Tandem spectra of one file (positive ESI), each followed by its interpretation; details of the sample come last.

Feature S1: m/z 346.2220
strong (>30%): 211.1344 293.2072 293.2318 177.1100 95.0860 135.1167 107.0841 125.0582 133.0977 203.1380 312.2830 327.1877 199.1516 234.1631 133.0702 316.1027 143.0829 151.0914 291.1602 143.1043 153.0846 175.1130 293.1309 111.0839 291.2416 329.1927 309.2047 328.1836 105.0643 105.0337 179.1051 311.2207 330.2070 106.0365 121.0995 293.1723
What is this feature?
Best ion formula, uncertain: C17H32NO6+. This spectrum alone may not be enough to confirm it. Some main peaks are unassigned, so the spectrum may be mixed. It comes off at 3.5 min.

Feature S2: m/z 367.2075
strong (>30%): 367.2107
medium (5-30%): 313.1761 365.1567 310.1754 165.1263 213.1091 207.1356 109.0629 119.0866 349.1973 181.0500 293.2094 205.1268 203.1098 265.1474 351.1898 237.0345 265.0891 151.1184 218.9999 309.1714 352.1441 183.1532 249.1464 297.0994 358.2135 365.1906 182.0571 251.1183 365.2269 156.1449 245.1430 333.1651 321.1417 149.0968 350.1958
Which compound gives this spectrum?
Best ion formula, uncertain: C18H32NaO6+. A better scan would help confirm this. It comes off at 3.4 min.

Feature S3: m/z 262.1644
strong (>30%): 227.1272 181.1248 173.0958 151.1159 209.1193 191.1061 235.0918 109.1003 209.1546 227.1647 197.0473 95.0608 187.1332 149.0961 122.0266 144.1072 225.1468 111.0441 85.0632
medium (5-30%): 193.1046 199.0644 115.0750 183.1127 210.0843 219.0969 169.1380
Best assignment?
Best ion formula, uncertain: C12H24NO5+. Some main peaks are unassigned, so the spectrum may be mixed. It comes off at 3.5 min.

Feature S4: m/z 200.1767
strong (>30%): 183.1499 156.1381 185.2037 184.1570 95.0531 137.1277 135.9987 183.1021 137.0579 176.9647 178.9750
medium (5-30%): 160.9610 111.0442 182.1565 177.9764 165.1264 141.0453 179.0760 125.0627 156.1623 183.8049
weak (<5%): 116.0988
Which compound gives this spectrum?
The ion is C10H22N3O+. A better scan would help confirm this. Some main peaks are unassigned, so the spectrum may be mixed. It comes off at 3.4 min.

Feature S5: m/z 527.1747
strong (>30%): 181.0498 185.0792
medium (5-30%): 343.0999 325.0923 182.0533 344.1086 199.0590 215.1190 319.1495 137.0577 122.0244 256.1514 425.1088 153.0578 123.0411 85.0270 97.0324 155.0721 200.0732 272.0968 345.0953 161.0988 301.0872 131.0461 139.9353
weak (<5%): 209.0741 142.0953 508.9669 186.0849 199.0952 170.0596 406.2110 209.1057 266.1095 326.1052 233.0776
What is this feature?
Likely formula C24H30O13 ([M+H]+, ion C24H31O13+). Confidence 0.89. It comes off at 3.4 min.
Assigned peaks: 425.1088: C19H21O11+; 345.0953: C18H17O7+; 343.0999: C15H19O9+; 325.0923: C15H17O8+; 199.0952: C10H15O4+; 199.0590: C9H11O5+; 185.0792: C9H13O4+; 181.0498: C9H9O4+
Chance of each structure for C24H30O13 [M+H]+: COc1cc(C(=O)OCC2OC(Oc3cc(OC)c(OC)c(OC)c3)C(O)C(O)C2O)cc(OC)c1O, p=0.20; COc1cc(OC)c(OC2OC(COC(=O)c3cc(OC)c(O)c(OC)c3)C(O)C(O)C2O)c(OC)c1 (in silico), p=0.03; other, p=0.77

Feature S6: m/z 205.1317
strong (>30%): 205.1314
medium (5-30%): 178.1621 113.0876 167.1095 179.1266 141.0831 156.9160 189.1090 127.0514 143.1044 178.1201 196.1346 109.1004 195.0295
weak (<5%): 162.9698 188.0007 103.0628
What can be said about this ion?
Best ion formula, uncertain: C10H18N2NaO+. A better scan would help confirm this. It comes off at 3.4 min.

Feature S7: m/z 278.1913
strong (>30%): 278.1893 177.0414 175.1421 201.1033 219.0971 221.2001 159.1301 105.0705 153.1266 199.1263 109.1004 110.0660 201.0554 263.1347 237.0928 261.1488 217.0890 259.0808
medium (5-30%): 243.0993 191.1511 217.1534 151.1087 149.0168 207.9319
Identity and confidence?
Best ion formula, uncertain: C20H24N+. A better scan would help confirm this. Some main peaks are unassigned, so the spectrum may be mixed. It comes off at 3.5 min.

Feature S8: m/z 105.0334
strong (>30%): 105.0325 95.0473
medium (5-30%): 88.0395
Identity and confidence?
The ion is C7H5O+. A better scan would help confirm this. It comes off at 3.4 min.

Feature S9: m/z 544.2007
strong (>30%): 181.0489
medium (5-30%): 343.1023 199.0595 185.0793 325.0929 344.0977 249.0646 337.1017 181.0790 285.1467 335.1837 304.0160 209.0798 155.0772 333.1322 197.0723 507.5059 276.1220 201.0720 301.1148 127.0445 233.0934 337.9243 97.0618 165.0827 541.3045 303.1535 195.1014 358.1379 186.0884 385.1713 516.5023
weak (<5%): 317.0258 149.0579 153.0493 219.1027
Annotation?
Likely formula C24H30O13 ([M+NH4]+, ion C24H34NO13+). Confidence 0.83. It comes off at 3.4 min.
Assigned peaks: 385.1713: C15H29O11+; 344.0977: C14H18NO9+; 343.1023: C15H19O9+; 335.1837: C19H27O5+; 333.1322: C18H21O6+; 325.0929: C15H17O8+; 304.0160: C6H10NO13+; 285.1467: C18H21O3+; 276.1220: C15H18NO4+; 219.1027: C13H15O3+; 209.0798: C11H13O4+; 199.0595: C9H11O5+; 195.1014: C11H15O3+; 185.0793: C9H13O4+; 181.0489: C9H9O4+
Chance of each structure for C24H30O13 [M+NH4]+: COc1cc(C(=O)OCC2OC(Oc3cc(OC)c(OC)c(OC)c3)C(O)C(O)C2O)cc(OC)c1O, p=0.29; other, p=0.71

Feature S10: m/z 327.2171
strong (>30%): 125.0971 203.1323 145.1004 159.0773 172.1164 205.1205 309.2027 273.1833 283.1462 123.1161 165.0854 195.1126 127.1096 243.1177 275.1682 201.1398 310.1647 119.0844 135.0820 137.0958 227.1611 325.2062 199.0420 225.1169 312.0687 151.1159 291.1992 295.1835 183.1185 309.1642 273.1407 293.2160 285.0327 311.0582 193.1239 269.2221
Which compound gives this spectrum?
Best ion formula, uncertain: C18H31O5+. A better scan would help confirm this. Some main peaks are unassigned, so the spectrum may be mixed. It comes off at 3.5 min.

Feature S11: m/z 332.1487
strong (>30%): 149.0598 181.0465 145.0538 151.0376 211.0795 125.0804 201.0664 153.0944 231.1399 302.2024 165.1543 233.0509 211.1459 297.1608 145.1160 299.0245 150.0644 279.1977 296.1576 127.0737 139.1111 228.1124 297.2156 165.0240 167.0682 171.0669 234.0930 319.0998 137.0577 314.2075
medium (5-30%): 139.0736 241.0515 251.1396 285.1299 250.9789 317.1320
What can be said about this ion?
Likely formula C18H21NO5 ([M+H]+, ion C18H22NO5+). Some main peaks are unassigned, so the spectrum may be mixed. It comes off at 3.4 min.

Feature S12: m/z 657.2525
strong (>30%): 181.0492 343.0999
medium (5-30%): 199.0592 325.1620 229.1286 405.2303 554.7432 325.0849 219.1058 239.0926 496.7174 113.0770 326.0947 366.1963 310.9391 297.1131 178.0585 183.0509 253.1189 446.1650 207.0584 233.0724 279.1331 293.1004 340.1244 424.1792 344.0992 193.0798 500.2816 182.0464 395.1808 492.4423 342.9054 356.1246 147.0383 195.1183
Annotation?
Best ion formula, uncertain: C34H41O13+. A better scan would help confirm this. It comes off at 3.4 min.

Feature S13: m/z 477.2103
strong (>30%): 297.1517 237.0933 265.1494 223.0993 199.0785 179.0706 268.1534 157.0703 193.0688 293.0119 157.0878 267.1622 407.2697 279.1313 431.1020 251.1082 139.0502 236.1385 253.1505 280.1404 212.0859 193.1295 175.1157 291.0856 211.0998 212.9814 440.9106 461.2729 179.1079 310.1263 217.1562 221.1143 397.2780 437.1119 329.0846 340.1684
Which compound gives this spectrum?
Best ion formula, uncertain: C25H33O9+. A better scan would help confirm this. Some main peaks are unassigned, so the spectrum may be mixed. It comes off at 3.3 min.

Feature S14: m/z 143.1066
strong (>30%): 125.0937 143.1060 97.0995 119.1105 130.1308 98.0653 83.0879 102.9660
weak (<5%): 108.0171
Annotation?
Likely formula C8H14O2 ([M+H]+, ion C8H15O2+). It comes off at 3.5 min.

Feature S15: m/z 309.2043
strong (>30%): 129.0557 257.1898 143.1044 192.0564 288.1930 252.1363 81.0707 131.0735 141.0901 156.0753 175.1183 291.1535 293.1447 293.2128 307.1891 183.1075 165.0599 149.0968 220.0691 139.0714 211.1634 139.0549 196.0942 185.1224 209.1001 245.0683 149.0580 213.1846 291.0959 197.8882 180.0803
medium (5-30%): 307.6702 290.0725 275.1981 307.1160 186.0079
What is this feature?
Best ion formula, uncertain: C18H29O4+. A better scan would help confirm this. Some main peaks are unassigned, so the spectrum may be mixed. It comes off at 3.6 min.

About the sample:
Species named by the depositors: Homo sapiens
MS platform: maXis
Preparation in this study: Skin swabs extracted and analysed by untargeted LC-MS/MS on a maXis QTOF instrument.
Study: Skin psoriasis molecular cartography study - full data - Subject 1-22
Tags: Skin, Psoriasis
MassIVE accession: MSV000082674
